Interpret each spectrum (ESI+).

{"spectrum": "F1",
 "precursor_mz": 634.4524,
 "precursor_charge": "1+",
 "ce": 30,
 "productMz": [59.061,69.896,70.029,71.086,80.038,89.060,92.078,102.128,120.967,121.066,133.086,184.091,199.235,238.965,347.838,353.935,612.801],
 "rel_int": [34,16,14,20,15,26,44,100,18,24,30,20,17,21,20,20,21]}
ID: Best ion formula, uncertain: C33H64NO10+. Some main peaks are unassigned, so the spectrum may be mixed. RT 10.2 min.

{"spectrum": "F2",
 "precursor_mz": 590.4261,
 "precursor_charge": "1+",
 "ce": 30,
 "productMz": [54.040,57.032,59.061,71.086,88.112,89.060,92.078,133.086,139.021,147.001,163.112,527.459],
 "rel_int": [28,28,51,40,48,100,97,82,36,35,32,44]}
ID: Best ion formula, uncertain: C31H60NO9+. RT 10.1 min.

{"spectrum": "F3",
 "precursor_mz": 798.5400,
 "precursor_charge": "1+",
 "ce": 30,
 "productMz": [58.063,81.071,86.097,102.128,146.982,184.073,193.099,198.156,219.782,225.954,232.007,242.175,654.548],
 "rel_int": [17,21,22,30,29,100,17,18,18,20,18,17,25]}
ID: Likely the lipid PC 34:1 (C42H82NO8P, [M+K]+). Another ion of the same compound would help confirm this. RT 10.0 min.
Assigned peaks: m/z 654.548 C37H77KNO5+; m/z 193.099 C8H18O3P+; m/z 184.073 C9H12O4+•; m/z 102.128 C6H16N+; m/z 86.097 C5H12N+; m/z 81.071 C6H9+

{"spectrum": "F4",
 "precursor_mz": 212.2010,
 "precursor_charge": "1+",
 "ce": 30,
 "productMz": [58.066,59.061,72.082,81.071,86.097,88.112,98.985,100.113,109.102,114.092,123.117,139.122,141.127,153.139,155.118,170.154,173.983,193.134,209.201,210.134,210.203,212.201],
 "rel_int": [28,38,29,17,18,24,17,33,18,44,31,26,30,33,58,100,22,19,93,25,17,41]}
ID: Ion C13H26NO+, likely [M+H]+ of C13H25NO; structure open. RT 10.1 min.
Assigned peaks: m/z 212.201 precursor; m/z 170.154 C10H20NO+ (loss of C3H6); m/z 141.127 C9H17O+ (loss of C4H9N); m/z 123.117 C9H15+ (loss of C4H11NO); m/z 114.092 C6H12NO+ (loss of C7H14); m/z 109.102 C8H13+; m/z 100.113 C6H14N+; m/z 88.112 C5H14N+; m/z 86.097 C5H12N+; m/z 81.071 C6H9+; m/z 72.082 C4H10N+; m/z 58.066 C3H8N+

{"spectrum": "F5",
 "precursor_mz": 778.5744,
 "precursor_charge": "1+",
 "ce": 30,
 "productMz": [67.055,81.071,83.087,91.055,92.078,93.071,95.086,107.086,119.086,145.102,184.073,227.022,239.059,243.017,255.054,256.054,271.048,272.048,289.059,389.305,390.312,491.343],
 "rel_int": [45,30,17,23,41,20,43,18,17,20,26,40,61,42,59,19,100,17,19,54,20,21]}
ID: Best ion formula, uncertain: C45H81NO7P+. Class: Glycerophospholipids. RT 10.2 min.
Assigned peaks: m/z 272.048 C14H11NO3P+; m/z 255.054 C14H9NO4+•; m/z 239.059 C14H9NO3+•; m/z 184.073 C9H12O4+•; m/z 145.102 C11H13+; m/z 119.086 C9H11+; m/z 107.086 C8H11+; m/z 95.086 C7H11+; m/z 93.071 C7H9+; m/z 91.055 C7H7+; m/z 83.087 C6H11+; m/z 81.071 C6H9+; m/z 67.055 C5H7+

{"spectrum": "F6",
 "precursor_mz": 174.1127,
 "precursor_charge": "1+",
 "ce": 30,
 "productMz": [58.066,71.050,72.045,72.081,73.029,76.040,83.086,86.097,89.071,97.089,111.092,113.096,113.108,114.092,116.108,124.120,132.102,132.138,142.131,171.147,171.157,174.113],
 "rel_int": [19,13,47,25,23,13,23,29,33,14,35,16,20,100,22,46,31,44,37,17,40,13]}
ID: Ion C8H16NO3+, likely [M+H]+ of C8H15NO3; structure open. RT 10.2 min.
Assigned peaks: m/z 174.113 precursor; m/z 132.102 C6H14NO2+ (loss of C2H2O); m/z 116.108 C6H14NO+ (loss of C2H2O2); m/z 114.092 C6H12NO+ (loss of C2H4O2); m/z 113.096 C7H13O+ (loss of CH3NO2); m/z 86.097 C5H12N+ (loss of C3H4O3); m/z 83.086 C6H11+ (loss of C2H5NO3); m/z 76.040 C2H6NO2+ (loss of C6H10O); m/z 73.029 C3H5O2+; m/z 72.081 C4H10N+; m/z 72.045 C3H6NO+; m/z 71.050 C4H7O+; m/z 58.066 C3H8N+

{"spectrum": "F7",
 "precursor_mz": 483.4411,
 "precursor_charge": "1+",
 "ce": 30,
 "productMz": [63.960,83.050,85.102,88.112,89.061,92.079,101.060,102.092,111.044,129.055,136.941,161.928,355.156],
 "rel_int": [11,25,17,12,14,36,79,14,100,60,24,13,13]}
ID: Ion C30H59O4+, likely [M+H]+ of C30H58O4; structure open. RT 10.0 min.
Assigned peaks: m/z 129.055 C6H9O3+; m/z 111.044 C6H7O2+; m/z 101.060 C5H9O2+; m/z 85.102 C6H13+; m/z 83.050 C5H7O+
Structure candidates for C30H58O4 [M+H]+, most likely first: 6-oxo-6-tetracosoxyhexanoic acid, CCCCCCCCCCCCCCCCCCCCCCCCOC(=O)CCCCC(=O)O 0.08; didodecyl hexanedioate, CCCCCCCCCCCCOC(=O)CCCCC(=O)OCCCCCCCCCCCC 0.06; 6-O-tridecyl 1-O-undecyl hexanedioate, CCCCCCCCCCCCCOC(=O)CCCCC(=O)OCCCCCCCCCCC 0.04; not listed 0.82

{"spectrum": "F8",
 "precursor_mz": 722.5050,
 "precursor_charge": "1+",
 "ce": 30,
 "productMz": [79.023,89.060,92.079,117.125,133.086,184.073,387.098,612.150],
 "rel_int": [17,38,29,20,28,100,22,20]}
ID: Fragments with one fitting formula: 133.086 C6H13O3+, 89.060 C4H9O2+. No confident formula. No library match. RT 10.1 min.

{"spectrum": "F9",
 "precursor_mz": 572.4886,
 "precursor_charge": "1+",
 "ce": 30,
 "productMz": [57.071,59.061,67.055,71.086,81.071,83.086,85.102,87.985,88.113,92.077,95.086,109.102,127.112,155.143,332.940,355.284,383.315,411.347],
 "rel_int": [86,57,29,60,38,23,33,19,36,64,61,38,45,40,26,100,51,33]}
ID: Ion formula C33H66NO6+; adduct and structure open. Class: Glycerolipids. RT 10.2 min.
Assigned peaks: m/z 155.143 C10H19O+; m/z 127.112 C8H15O+; m/z 109.102 C8H13+; m/z 95.086 C7H11+; m/z 85.102 C6H13+; m/z 83.086 C6H11+; m/z 81.071 C6H9+; m/z 71.086 C5H11+; m/z 67.055 C5H7+; m/z 57.071 C4H9+

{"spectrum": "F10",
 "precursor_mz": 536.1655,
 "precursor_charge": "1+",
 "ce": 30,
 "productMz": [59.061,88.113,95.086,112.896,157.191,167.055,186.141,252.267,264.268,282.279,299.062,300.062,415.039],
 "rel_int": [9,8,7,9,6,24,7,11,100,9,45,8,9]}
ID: Fragments with one fitting formula: 95.086 C7H11+, 88.113 C5H14N+. No confident formula. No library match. RT 10.1 min.

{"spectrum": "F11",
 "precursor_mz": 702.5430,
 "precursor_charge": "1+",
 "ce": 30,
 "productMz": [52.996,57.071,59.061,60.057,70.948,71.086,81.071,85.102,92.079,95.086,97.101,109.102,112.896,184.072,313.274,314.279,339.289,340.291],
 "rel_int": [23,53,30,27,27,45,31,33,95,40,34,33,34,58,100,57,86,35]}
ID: Best ion formula, uncertain: C39H77NO7P+. RT 10.2 min.

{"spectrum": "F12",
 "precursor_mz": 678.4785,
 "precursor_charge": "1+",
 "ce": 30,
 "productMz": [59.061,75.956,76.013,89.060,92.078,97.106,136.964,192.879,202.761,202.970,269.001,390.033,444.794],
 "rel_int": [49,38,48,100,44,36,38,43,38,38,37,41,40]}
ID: Best ion formula, uncertain: C35H68NO11+. This scan alone may not settle the call. Some main peaks are unassigned, so the spectrum may be mixed. RT 10.2 min.

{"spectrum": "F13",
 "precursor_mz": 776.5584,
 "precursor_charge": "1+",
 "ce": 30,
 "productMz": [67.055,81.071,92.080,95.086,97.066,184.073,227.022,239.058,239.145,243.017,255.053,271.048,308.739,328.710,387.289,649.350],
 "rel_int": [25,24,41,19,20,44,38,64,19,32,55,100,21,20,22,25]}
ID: Best ion formula, uncertain: C45H79NO7P+. RT 10.0 min.

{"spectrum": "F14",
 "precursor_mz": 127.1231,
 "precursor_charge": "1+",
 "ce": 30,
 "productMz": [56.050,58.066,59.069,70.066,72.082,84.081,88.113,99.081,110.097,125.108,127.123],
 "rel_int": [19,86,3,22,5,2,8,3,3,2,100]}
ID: Ion C7H15N2+, likely [M+H]+ of C7H14N2; structure open. RT 10.0 min.
Assigned peaks: m/z 127.123 precursor; m/z 88.113 C5H14N+ (loss of C2HN); m/z 72.082 C4H10N+ (loss of C3H5N); m/z 70.066 C4H8N+ (loss of C3H7N); m/z 58.066 C3H8N+ (loss of C4H7N); m/z 56.050 C3H6N+ (loss of C4H9N)

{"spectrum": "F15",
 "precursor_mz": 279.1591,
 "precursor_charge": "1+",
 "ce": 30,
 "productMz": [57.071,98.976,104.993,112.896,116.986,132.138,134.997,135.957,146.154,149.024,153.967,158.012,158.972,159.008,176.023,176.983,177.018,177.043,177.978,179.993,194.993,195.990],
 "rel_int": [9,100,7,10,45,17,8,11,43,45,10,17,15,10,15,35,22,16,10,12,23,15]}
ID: Ion formula C16H23O4+; adduct and structure open. Some main peaks are unassigned, so the spectrum may be mixed. The spectrum may be mixed. RT 10.0 min.

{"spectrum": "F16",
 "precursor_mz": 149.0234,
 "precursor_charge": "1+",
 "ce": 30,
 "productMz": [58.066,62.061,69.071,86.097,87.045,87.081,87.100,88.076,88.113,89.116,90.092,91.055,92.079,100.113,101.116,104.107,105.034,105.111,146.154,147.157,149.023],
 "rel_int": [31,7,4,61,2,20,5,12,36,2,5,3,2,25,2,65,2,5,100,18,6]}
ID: No confident formula. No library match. RT 10.2 min.

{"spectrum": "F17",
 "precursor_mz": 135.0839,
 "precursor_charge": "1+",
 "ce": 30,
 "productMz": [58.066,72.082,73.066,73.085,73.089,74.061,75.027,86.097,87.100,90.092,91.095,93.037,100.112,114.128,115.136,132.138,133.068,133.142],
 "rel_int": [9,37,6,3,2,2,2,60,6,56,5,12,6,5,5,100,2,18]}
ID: Mass differences fit C3H6 to 93.037. Fragments with one fitting formula: 73.066 C4H9O+, 72.082 C4H10N+. No confident formula. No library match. RT 10.2 min.

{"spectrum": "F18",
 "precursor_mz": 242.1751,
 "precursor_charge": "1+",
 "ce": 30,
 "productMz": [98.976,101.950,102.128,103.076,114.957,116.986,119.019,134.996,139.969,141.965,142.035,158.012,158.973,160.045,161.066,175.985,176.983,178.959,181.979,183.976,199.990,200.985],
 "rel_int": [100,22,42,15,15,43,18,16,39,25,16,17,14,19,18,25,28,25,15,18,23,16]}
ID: Best ion formula, uncertain: C13H24NO3+. Some main peaks are unassigned, so the spectrum may be mixed. The spectrum may be mixed. RT 10.2 min.

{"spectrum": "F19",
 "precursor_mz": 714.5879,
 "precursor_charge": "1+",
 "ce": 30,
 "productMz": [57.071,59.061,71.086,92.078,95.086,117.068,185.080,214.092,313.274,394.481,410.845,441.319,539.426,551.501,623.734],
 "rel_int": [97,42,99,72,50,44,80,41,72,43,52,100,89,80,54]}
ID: Best ion formula, uncertain: C41H80NO8+. RT 10.1 min.

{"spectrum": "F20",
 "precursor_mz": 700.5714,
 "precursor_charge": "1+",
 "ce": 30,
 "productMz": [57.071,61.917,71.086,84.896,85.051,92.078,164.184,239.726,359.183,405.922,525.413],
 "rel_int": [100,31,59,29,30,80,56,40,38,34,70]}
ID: Best ion formula, uncertain: C40H78NO8+. This scan alone may not settle the call. RT 10.0 min.

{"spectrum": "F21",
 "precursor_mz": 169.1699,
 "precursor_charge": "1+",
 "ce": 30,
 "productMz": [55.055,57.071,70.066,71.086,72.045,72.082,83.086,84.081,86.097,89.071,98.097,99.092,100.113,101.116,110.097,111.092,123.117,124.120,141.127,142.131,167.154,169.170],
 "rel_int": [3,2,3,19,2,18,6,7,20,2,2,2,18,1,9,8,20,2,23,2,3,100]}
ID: Best ion formula, uncertain: C10H21N2+. RT 10.0 min.
Assigned peaks: m/z 169.170 precursor; m/z 123.117 C9H15+ (loss of CH6N2); m/z 111.092 C6H11N2+ (loss of C4H10); m/z 110.097 C7H12N+ (loss of C3H9N); m/z 100.113 C6H14N+ (loss of C4H7N); m/z 99.092 C5H11N2+ (loss of C5H10); m/z 98.097 C6H12N+ (loss of C4H9N); m/z 86.097 C5H12N+ (loss of C5H9N); m/z 84.081 C5H10N+ (loss of C5H11N); m/z 83.086 C6H11+ (loss of C4H10N2); m/z 72.082 C4H10N+ (loss of C6H11N); m/z 71.086 C5H11+ (loss of C5H10N2); m/z 70.066 C4H8N+ (loss of C6H13N); m/z 57.071 C4H9+; m/z 55.055 C4H7+

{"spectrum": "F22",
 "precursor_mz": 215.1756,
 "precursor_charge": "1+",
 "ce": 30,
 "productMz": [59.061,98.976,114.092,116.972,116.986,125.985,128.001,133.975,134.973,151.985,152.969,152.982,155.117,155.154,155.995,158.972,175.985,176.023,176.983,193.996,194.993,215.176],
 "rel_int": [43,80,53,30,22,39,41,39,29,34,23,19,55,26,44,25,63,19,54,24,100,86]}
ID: Best ion formula, uncertain: C11H23N2O2+. The call may need more than this one scan. Some main peaks are unassigned, so the spectrum may be mixed. RT 10.2 min.

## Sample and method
Sample origin: Homo sapiens
Instrument: Thermo Q Exactive Orbitrap
Study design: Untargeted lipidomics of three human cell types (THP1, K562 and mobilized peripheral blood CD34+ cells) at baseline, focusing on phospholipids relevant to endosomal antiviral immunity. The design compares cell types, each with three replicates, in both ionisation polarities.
Material: cultured cells
Strain: mobilized peripheral blood CD34+ cells
Sample: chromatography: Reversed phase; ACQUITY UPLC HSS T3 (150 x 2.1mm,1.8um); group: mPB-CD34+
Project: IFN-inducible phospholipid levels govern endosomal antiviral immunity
